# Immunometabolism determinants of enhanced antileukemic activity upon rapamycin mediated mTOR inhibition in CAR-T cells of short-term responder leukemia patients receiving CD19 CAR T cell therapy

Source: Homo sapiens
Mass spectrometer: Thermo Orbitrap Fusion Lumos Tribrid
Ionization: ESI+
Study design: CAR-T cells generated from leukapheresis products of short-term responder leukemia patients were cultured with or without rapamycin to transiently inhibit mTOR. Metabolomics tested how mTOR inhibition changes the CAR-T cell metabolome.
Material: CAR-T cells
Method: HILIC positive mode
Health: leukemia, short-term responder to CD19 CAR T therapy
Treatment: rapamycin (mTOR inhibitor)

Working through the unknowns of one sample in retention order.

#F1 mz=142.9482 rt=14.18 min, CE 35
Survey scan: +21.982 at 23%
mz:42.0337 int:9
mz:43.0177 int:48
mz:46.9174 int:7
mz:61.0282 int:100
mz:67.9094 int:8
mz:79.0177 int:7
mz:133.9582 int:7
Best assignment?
Unknown.

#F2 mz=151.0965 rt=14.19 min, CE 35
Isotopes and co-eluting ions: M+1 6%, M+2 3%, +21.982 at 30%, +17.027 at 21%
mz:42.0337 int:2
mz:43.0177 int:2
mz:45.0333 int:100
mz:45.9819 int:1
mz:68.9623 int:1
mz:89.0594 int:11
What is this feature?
Tentatively Triethylene glycol, OCCOCCOCCO (C6H14O4, [M+H]+).
Annotated peaks: 89.0594 = C4H9O2+ loss of C2H6O2; 45.0333 = C2H5O+
Structure candidates for C6H14O4 [M+H]+, most likely first: Triethylene glycol, OCCOCCOCCO 0.54; none of these 0.46

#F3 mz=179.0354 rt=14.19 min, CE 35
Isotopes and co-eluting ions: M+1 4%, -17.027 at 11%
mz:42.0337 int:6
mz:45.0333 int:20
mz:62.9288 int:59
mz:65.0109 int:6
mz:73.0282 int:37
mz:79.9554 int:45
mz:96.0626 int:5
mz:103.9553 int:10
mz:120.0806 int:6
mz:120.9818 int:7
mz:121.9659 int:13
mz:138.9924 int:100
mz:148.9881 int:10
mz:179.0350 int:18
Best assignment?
Fragments with one fitting formula: 73.0282 C3H5O2+, 45.0333 C2H5O+.

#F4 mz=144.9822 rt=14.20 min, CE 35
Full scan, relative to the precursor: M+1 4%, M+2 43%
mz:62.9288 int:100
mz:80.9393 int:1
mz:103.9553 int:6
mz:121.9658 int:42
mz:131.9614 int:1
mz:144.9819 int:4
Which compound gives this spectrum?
Likely inorganic or metal-containing ion.

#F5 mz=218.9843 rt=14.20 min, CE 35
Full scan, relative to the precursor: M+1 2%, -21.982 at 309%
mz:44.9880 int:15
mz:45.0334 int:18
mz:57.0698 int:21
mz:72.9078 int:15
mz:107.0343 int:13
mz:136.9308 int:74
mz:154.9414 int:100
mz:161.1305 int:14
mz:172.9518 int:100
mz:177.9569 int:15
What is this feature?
Likely inorganic or metal-containing ion.

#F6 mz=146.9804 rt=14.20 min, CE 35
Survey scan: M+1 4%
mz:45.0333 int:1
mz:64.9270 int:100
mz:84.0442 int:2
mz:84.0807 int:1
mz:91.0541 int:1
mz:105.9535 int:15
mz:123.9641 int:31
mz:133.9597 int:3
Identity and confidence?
Likely inorganic or metal-containing ion.

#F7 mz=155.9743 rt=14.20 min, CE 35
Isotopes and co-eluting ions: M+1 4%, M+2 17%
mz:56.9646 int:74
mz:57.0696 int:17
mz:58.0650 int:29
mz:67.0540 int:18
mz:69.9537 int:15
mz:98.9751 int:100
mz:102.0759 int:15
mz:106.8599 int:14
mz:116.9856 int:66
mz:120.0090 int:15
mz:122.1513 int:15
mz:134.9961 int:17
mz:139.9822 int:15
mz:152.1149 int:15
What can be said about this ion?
Unassigned.

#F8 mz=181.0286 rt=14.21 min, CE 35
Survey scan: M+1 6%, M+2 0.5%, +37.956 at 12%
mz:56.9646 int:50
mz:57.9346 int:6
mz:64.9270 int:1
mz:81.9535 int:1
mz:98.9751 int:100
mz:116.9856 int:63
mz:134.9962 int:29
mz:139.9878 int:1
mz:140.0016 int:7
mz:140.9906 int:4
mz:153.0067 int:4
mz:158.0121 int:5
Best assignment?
Likely inorganic or metal-containing ion.

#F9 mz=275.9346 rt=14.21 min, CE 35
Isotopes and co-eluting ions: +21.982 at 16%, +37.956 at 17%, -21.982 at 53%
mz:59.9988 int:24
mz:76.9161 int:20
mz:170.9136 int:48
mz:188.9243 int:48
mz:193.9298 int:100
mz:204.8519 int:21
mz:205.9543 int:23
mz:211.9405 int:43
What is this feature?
Likely inorganic or metal-containing ion.

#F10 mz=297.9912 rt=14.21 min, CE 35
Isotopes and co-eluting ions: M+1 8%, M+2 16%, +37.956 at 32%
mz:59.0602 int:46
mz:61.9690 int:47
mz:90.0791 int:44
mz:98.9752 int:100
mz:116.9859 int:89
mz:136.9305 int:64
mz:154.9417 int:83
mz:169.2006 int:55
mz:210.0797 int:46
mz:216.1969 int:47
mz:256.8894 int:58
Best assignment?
Likely inorganic or metal-containing ion. This scan alone may not settle the call.

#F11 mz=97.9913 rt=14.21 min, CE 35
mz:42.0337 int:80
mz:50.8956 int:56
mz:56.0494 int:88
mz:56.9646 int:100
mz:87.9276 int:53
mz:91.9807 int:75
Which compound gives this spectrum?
Likely inorganic or metal-containing ion.

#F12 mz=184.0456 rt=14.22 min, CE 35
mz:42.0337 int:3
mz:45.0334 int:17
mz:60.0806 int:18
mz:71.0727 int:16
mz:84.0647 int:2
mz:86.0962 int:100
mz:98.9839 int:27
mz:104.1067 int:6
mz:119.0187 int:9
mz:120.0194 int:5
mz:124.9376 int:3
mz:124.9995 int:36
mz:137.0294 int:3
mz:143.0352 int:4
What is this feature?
No annotation. The spectrum may be mixed.

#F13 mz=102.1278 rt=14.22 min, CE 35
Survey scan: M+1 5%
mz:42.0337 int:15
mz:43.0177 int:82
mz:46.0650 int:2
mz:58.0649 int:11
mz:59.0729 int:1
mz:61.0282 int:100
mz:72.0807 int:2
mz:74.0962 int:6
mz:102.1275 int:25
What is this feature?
The ion is C6H16N+. Much of the strong signal is not assigned to this ion.

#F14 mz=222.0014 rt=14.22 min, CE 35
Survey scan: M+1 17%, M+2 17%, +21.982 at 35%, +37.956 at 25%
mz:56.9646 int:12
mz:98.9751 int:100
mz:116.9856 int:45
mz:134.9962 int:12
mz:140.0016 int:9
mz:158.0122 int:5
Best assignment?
Likely inorganic or metal-containing ion.

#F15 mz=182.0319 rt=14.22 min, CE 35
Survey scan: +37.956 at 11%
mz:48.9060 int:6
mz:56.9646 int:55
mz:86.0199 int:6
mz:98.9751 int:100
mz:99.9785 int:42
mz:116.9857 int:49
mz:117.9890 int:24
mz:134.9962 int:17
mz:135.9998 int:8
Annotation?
Likely inorganic or metal-containing ion.

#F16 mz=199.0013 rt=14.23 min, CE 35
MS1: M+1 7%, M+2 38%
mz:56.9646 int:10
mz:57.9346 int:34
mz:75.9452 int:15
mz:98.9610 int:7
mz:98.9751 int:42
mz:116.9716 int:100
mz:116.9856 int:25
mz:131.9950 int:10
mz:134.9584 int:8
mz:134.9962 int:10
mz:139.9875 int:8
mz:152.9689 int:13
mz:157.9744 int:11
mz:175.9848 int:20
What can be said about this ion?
Likely inorganic or metal-containing ion.

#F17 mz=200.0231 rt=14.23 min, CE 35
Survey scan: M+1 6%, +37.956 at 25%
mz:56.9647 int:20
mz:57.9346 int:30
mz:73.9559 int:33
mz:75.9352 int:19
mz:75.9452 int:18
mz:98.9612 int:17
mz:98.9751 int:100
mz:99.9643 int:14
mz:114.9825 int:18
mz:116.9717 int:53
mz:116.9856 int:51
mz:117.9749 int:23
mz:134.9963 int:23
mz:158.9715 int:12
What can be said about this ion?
Likely inorganic or metal-containing ion.

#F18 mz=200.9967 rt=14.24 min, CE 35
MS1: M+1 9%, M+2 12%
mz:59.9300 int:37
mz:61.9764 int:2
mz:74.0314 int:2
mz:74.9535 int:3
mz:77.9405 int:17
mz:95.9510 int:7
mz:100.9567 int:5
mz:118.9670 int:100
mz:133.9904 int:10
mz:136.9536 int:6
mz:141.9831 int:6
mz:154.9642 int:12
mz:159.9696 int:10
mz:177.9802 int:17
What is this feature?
Likely inorganic or metal-containing ion.

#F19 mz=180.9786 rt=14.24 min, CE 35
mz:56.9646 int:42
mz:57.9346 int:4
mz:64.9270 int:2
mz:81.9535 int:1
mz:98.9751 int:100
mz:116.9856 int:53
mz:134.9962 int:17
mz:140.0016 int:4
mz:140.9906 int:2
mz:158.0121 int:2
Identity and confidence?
Probably not a sample metabolite as such: calcium adduct ion, CaC4H3N3O3+. The spectrum may be mixed.

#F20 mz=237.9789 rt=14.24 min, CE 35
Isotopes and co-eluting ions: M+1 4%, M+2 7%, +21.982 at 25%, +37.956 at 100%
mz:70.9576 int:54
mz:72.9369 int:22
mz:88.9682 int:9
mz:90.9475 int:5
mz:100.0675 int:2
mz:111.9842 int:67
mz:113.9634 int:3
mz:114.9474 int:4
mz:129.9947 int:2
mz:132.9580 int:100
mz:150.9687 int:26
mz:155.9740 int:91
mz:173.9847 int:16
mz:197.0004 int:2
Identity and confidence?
Likely inorganic or metal-containing ion.

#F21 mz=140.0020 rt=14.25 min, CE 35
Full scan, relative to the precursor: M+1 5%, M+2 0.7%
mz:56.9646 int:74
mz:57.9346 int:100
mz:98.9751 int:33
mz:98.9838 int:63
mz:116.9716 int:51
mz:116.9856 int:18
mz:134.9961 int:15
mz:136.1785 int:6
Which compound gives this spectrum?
Likely inorganic or metal-containing ion.

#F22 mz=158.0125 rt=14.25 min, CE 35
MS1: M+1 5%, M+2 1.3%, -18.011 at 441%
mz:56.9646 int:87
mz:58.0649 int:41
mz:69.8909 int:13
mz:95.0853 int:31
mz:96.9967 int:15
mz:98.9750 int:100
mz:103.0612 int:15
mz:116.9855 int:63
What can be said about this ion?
Likely inorganic or metal-containing ion.

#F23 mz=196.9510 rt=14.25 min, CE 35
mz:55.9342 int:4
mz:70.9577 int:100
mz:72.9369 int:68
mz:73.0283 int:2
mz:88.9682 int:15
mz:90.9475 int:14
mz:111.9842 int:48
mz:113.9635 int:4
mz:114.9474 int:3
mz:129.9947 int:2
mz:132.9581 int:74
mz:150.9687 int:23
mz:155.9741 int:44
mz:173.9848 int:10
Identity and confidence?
Likely inorganic or metal-containing ion. The spectrum may be mixed.

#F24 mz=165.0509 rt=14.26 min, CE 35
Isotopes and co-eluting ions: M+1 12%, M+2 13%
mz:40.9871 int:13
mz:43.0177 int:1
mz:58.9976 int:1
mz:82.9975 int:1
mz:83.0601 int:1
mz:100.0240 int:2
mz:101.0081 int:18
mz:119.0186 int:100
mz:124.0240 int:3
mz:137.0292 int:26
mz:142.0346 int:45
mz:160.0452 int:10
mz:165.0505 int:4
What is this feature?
Probably not a sample metabolite as such: magnesium adduct ion, MgC6H9N2O2+.

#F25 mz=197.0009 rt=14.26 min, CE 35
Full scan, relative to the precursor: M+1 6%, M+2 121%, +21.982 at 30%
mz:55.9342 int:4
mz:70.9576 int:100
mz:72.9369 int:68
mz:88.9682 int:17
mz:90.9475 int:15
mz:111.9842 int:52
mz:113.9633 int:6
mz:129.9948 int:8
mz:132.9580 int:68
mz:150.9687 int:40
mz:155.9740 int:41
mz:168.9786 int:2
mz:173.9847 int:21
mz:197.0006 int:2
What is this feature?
Likely inorganic or metal-containing ion.

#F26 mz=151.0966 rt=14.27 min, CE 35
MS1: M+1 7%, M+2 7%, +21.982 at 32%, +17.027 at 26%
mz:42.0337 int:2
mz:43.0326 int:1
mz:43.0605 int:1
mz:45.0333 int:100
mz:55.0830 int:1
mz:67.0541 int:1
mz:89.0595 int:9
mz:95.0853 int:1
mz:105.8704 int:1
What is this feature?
Tentatively Triethylene glycol, OCCOCCOCCO (C6H14O4, [M+H]+).
Annotated peaks: 89.0595 = C4H9O2+ loss of C2H6O2; 45.0333 = C2H5O+
Structure candidates for C6H14O4 [M+H]+, most likely first: Triethylene glycol, OCCOCCOCCO 0.54; none of these 0.46

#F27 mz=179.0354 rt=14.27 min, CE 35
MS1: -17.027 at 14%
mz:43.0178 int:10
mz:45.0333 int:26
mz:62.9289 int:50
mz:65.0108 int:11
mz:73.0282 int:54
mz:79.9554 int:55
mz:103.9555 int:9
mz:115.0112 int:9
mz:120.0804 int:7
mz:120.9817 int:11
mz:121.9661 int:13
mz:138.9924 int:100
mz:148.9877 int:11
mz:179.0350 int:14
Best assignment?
Fragments with one fitting formula: 73.0282 C3H5O2+, 45.0333 C2H5O+, 43.0178 C2H3O+.

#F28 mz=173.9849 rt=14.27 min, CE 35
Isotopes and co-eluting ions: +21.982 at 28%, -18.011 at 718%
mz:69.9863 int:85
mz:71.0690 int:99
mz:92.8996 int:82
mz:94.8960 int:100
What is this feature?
Likely inorganic or metal-containing ion.

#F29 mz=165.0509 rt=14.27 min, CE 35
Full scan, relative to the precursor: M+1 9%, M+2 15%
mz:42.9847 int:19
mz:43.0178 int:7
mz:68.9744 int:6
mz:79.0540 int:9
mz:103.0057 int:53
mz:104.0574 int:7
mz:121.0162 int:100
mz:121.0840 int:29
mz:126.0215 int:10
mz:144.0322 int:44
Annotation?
Probably not a sample metabolite as such: magnesium adduct ion, MgC6H9N2O2+. This scan alone may not settle the call.
